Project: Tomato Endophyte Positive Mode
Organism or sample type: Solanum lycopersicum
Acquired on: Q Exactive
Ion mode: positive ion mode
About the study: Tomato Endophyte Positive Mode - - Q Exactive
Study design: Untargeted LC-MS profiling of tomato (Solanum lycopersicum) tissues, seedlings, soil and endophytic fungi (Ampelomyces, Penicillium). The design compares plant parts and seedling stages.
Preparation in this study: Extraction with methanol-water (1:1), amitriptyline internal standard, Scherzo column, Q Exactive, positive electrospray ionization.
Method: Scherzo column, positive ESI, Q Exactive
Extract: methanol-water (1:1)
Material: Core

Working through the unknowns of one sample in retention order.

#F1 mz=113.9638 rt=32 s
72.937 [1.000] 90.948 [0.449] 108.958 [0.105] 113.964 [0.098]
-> Reads as iron adduct ion (FeC2H4NO+). (p = 0.97)

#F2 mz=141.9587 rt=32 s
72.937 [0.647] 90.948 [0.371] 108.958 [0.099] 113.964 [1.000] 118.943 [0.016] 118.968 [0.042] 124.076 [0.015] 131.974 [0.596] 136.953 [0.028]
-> Likely inorganic or metal-containing ion. (p = 0.80)

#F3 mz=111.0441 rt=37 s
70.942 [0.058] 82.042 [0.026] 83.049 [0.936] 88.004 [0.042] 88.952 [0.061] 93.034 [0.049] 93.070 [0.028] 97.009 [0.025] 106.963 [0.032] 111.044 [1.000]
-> Likely formula C6H6O2 ([M+H]+, ion C6H7O2+). (p = 0.82).
Peak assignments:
83.049: C5H7O+ (loss of CO)
93.034: C6H5O+ (loss of H2O)
111.044: C6H7O2+ precursor
Ranked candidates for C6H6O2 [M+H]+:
Hydroquinone, Oc1ccc(O)cc1: 9%
Resorcinol, Oc1cccc(O)c1: 6%
Catechol, Oc1ccccc1O: 6%
5-Methylfurfural, Cc1ccc(C=O)o1: 4%
not listed: 75%

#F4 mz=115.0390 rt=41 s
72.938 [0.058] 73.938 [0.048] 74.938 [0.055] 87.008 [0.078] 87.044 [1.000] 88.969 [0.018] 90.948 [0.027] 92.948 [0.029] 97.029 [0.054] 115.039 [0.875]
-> Likely formula C5H6O3 ([M+H]+, ion C5H7O3+). (p = 0.89).
Peak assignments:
87.008: C3H3O3+ (loss of C2H4)
87.044: C4H7O2+ (loss of CO)
97.029: C5H5O2+ (loss of H2O)
115.039: C5H7O3+ precursor
Ranked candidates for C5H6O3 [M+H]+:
2,3-dihydro-1,4-dioxepin-5-one, O=C1C=COCCO1: 10%
2H-pyran-4,5-diol, OC1=CCOC=C1O: 3%
not listed: 87%

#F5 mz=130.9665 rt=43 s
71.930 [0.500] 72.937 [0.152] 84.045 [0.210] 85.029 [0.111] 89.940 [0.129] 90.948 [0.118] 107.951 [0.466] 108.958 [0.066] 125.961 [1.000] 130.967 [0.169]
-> Likely inorganic or metal-containing ion. (p = 0.80)

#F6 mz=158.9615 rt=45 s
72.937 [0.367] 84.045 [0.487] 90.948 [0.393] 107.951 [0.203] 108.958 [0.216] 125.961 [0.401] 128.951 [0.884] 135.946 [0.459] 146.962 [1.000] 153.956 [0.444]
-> Likely inorganic or metal-containing ion. (p = 0.80)

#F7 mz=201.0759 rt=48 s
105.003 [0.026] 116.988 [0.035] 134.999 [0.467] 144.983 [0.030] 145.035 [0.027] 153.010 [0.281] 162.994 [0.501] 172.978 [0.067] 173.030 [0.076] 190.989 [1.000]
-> Composition C9H13O5+; not identified further. This scan alone may not settle the call. Some main peaks are unassigned, so the spectrum may be mixed.

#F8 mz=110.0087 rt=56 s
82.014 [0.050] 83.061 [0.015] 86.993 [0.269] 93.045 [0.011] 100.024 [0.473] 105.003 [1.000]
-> Reads as magnesium adduct ion (MgC3H4NO2+). (p = 0.96)

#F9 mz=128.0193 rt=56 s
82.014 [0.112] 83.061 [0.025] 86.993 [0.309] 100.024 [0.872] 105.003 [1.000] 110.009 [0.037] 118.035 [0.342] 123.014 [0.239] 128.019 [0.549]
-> Reads as magnesium adduct ion (MgC3H6NO3+). (p = 0.73)

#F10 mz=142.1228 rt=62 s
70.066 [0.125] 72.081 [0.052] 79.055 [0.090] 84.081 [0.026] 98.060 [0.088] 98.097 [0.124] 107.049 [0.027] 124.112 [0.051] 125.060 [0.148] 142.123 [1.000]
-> Likely formula C8H15NO ([M+H]+, ion C8H16NO+). (p = 0.77).
Peak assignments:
70.066: C4H8N+ (loss of C4H8O)
72.081: C4H10N+ (loss of C4H6O)
79.055: C6H7+ (loss of C2H9NO)
84.081: C5H10N+ (loss of C3H6O)
98.060: C5H8NO+ (loss of C3H8)
98.097: C6H12N+ (loss of C2H4O)
124.112: C8H14N+ (loss of H2O)
142.123: C8H16NO+ precursor
Ranked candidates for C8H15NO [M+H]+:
3-(1-Pyrrolidinyl)-2-butanone, CC(=O)C(C)N1CCCC1: 26%
not listed: 74%

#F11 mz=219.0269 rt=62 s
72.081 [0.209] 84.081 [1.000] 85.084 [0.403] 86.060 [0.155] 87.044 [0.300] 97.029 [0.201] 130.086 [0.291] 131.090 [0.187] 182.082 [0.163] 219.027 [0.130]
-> By mass alone: 97.029 C5H5O2+, 86.060 C4H8NO+. No confident formula. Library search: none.

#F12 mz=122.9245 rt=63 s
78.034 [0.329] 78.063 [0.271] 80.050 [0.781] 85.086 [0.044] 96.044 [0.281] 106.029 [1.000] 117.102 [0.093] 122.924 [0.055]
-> No confident formula. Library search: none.

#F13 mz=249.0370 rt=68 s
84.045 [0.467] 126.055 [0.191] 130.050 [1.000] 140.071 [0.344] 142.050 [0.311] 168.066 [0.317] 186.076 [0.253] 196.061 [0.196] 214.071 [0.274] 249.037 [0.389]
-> Best ion formula, uncertain: C10H10NaO6+. Another ion of the same compound would help confirm this. Some main peaks are unassigned, so the spectrum may be mixed.

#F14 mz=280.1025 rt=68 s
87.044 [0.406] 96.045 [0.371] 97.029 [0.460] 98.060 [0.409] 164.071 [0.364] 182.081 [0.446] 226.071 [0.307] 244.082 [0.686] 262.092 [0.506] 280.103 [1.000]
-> Likely formula C10H17NO8 ([M+H]+, ion C10H18NO8+). (p = 0.80).
Peak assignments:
87.044: C4H7O2+
96.045: C5H6NO+
97.029: C5H5O2+
98.060: C5H8NO+
164.071: C9H10NO2+
182.081: C9H12NO3+ (loss of CH6O5)
226.071: C10H12NO5+ (loss of 3 H2O)
244.082: C10H14NO6+ (loss of 2 H2O)
262.092: C10H16NO7+ (loss of H2O)
280.103: C10H18NO8+ precursor
Ranked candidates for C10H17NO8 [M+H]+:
O=C(O)CCCNC(=O)C1OC(O)C(O)C(O)C1O (in silico): 12%
not listed: 88%

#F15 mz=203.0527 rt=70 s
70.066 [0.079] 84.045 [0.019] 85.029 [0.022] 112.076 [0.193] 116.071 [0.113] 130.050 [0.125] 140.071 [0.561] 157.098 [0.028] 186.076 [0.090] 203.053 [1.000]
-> By mass alone: 130.050 C5H8NO3+. No confident formula. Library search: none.

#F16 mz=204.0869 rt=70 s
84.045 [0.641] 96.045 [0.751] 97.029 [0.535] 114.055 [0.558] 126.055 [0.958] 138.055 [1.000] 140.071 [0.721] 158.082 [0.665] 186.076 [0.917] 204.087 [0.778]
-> Tentatively CN(C=O)C1C(O)OC(CO)C(O)C1O (C8H15NO6, [M+H-H2O]+). (p = 0.66).
Peak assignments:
84.045: C4H6NO+
96.045: C5H6NO+
97.029: C5H5O2+
114.055: C5H8NO2+ (loss of C3H6O3)
126.055: C6H8NO2+ (loss of C2H6O3)
138.055: C7H8NO2+ (loss of CH6O3)
140.071: C7H10NO2+ (loss of CH2O2 + H2O)
158.082: C7H12NO3+ (loss of CH2O2)
186.076: C8H12NO4+ (loss of H2O)
204.087: C8H14NO5+ precursor
Ranked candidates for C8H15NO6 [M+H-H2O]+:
CN(C=O)C1C(O)OC(CO)C(O)C1O: 66%
O=CCNC1C(O)OC(CO)C(O)C1O: 7%
not listed: 27%

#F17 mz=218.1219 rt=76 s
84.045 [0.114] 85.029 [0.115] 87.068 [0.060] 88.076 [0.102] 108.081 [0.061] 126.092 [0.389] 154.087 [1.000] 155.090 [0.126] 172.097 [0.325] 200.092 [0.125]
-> Likely formula C9H16N2O4 ([M+H]+, ion C9H17N2O4+). Class: Carboxylic acids and derivatives. The selected precursor is its M+1 isotope peak. (p = 0.92)

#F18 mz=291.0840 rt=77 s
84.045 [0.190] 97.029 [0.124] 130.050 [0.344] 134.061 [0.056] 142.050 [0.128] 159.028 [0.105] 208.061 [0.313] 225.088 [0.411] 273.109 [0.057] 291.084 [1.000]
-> By mass alone: 142.050 C6H8NO3+, 130.050 C5H8NO3+, 97.029 C5H5O2+, 84.045 C4H6NO+. Possible markers: 84.045 (glutamate or glutamine fragment). No confident formula. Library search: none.

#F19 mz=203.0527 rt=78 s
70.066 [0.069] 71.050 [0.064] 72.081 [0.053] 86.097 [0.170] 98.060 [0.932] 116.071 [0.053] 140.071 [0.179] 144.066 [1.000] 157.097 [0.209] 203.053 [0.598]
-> By mass alone: 98.060 C5H8NO+, 71.050 C4H7O+. No confident formula. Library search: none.

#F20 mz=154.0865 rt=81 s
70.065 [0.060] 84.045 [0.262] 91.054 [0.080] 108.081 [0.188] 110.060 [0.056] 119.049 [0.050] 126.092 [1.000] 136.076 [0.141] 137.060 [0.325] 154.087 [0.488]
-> Composition C8H12NO2+; not identified further. This scan alone may not settle the call. (p = 0.98).
Peak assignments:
70.065: C4H8N+ (loss of C4H4O2)
84.045: C4H6NO+ (loss of C4H6O)
91.054: C7H7+ (loss of CH5NO2)
108.081: C7H10N+ (loss of CH2O2)
110.060: C6H8NO+ (loss of C2H4O)
119.049: C8H7O+ (loss of H2O + NH3)
126.092: C7H12NO+ (loss of CO)
136.076: C8H10NO+ (loss of H2O)
137.060: C8H9O2+ (loss of NH3)
154.087: C8H12NO2+ precursor

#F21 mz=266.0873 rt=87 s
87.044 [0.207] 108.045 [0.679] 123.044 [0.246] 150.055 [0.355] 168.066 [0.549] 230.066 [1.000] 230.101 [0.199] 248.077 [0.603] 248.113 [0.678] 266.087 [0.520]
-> Likely formula C9H15NO8 ([M+H]+, ion C9H16NO8+). (p = 0.78).
Peak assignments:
87.044: C4H7O2+
108.045: C6H6NO+
123.044: C7H7O2+
150.055: C8H8NO2+
168.066: C8H10NO3+ (loss of CH6O5)
230.066: C9H12NO6+ (loss of 2 H2O)
248.077: C9H14NO7+ (loss of H2O)
266.087: C9H16NO8+ precursor

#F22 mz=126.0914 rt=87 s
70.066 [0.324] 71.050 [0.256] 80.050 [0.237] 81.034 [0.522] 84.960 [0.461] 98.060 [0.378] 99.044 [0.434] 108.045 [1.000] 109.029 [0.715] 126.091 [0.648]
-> Likely formula C7H11NO ([M+H]+, ion C7H12NO+).

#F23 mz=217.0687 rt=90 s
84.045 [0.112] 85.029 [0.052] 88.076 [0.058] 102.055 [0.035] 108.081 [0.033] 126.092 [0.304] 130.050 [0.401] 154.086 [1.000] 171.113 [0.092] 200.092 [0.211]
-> Best ion formula, uncertain: C7H14NaO6+. This scan alone may not settle the call. Some main peaks are unassigned, so the spectrum may be mixed.

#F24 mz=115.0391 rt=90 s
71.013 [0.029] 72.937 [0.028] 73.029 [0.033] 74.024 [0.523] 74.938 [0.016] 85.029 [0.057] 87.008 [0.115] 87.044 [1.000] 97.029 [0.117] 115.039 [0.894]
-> Likely formula C5H6O3 ([M+H]+, ion C5H7O3+). (p = 0.86).
Peak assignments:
85.029: C4H5O2+ (loss of CH2O)
87.008: C3H3O3+ (loss of C2H4)
87.044: C4H7O2+ (loss of CO)
97.029: C5H5O2+ (loss of H2O)
115.039: C5H7O3+ precursor
Ranked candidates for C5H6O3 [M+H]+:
2,3-dihydro-1,4-dioxepin-5-one, O=C1C=COCCO1: 13%
2H-pyran-4,5-diol, OC1=CCOC=C1O: 3%
not listed: 84%

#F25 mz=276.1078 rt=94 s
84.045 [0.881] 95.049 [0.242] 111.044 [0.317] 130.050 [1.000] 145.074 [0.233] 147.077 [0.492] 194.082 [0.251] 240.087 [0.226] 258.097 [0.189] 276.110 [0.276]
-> Best ion formula, uncertain: C11H18NO7+. Another ion of the same compound would help confirm this. (p = 0.79).
Peak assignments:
84.045: C4H6NO+
95.049: C6H7O+
111.044: C6H7O2+
130.050: C5H8NO3+
194.082: C10H12NO3+ (loss of CH6O4)
240.087: C11H14NO5+ (loss of 2 H2O)
258.097: C11H16NO6+ (loss of H2O)
276.110: C11H18NO7+ precursor

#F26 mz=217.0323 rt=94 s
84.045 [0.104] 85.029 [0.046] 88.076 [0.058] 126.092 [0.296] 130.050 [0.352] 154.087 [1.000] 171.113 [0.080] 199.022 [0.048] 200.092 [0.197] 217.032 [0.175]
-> Likely formula C6H10O7 ([M+Na]+, ion C6H10NaO7+). Some main peaks are unassigned, so the spectrum may be mixed.

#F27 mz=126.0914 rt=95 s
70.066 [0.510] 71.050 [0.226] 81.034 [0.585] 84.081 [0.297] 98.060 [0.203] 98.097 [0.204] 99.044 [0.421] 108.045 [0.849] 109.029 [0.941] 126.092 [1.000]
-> Likely formula C7H11NO ([M+H]+, ion C7H12NO+).

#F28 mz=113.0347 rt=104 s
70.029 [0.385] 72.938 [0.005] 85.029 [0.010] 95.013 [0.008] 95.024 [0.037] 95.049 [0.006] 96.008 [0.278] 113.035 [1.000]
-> [M+H]+ of C4H4N2O2, probably Uracil, O=c1cc[nH]c(=O)[nH]1. Class: Diazines. (p = 0.79).
Peak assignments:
70.029: C3H4NO+ (loss of HNCO)
95.024: C4H3N2O+ (loss of H2O)
96.008: C4H2NO2+ (loss of NH3)
113.035: C4H5N2O2+ precursor
Ranked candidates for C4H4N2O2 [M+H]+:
Uracil, O=c1cc[nH]c(=O)[nH]1: 79%
not listed: 21%

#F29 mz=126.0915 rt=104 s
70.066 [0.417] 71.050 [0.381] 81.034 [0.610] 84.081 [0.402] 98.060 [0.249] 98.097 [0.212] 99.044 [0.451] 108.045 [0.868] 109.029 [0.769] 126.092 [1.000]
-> Likely formula C7H11NO ([M+H]+, ion C7H12NO+). (p = 0.74).
Peak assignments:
70.066: C4H8N+ (loss of C3H4O)
71.050: C4H7O+ (loss of C3H5N)
81.034: C5H5O+ (loss of C2H7N)
84.081: C5H10N+ (loss of C2H2O)
98.060: C5H8NO+ (loss of C2H4)
98.097: C6H12N+ (loss of CO)
126.092: C7H12NO+ precursor
Ranked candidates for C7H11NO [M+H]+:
2-Ethyl-4,5-dimethyloxazole, CCc1nc(C)c(C)o1: 6%
6-Acetyl-2,3,4,5-tetrahydropyridine, CC(=O)C1=NCCCC1: 5%
3-imino-5-methylhex-4-en-2-one, CC(=O)C(=N)C=C(C)C: 5%
6-ethyl-3,5-dihydro-2H-pyridin-4-one, CCC1=NCCC(=O)C1: 4%
5-imino-4-methylhex-3-en-2-one, CC(=N)C(C)=CC(C)=O: 3%
not listed: 77%

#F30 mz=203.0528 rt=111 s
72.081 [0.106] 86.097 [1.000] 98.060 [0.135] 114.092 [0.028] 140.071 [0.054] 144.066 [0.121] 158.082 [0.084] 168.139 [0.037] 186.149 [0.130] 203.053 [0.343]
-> By mass alone: 98.060 C5H8NO+. No confident formula. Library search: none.

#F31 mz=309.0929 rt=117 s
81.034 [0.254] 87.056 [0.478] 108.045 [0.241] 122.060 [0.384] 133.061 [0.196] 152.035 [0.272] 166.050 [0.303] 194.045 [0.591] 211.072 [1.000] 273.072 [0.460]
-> Likely formula C10H16N2O9 ([M+H]+, ion C10H17N2O9+). (p = 0.72).
Peak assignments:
81.034: C5H5O+
87.056: C3H7N2O+
108.045: C6H6NO+
122.060: C7H8NO+
133.061: C4H9N2O3+
152.035: C7H6NO3+
166.050: C8H8NO3+
194.045: C9H8NO4+
211.072: C9H11N2O4+ (loss of CH6O5)
273.072: C10H13N2O7+ (loss of 2 H2O)
Ranked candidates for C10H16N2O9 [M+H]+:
NC(=O)CC(NC(=O)C1OC(O)C(O)C(O)C1O)C(=O)O (in silico): 15%
not listed: 85%

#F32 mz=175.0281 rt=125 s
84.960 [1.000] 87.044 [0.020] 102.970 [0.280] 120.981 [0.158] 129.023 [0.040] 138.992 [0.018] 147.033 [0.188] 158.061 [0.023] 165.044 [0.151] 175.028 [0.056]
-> Reads as calcium adduct ion (CaC5H11O4+). (p = 0.74)

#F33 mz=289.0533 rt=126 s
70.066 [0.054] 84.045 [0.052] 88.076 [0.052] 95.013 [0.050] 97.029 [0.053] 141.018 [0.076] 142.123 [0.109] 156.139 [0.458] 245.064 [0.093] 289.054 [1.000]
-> Neutral losses: CO2 to 245.064. By mass alone: 97.029 C5H5O2+, 95.013 C5H3O2+, 88.076 C4H10NO+, 84.045 C4H6NO+, 70.066 C4H8N+. No confident formula. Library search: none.

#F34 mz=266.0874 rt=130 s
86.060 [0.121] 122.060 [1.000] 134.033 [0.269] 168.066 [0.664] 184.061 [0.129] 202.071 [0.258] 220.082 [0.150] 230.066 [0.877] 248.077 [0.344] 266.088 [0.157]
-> Likely formula C9H15NO8 ([M+H]+, ion C9H16NO8+). (p = 0.89).
Peak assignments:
86.060: C4H8NO+
122.060: C7H8NO+
168.066: C8H10NO3+ (loss of CH6O5)
184.061: C8H10NO4+ (loss of CH6O4)
202.071: C8H12NO5+ (loss of CH2O2 + H2O)
220.082: C8H14NO6+ (loss of CH2O2)
230.066: C9H12NO6+ (loss of 2 H2O)
248.077: C9H14NO7+ (loss of H2O)
266.088: C9H16NO8+ precursor
Ranked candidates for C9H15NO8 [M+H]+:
CC(NC(=O)C1OC(O)C(O)C(O)C1O)C(=O)O (in silico): 12%
CC(NC(=O)C(O)C(O)C(O)C(O)C=O)C(=O)O (in silico): 4%
not listed: 84%
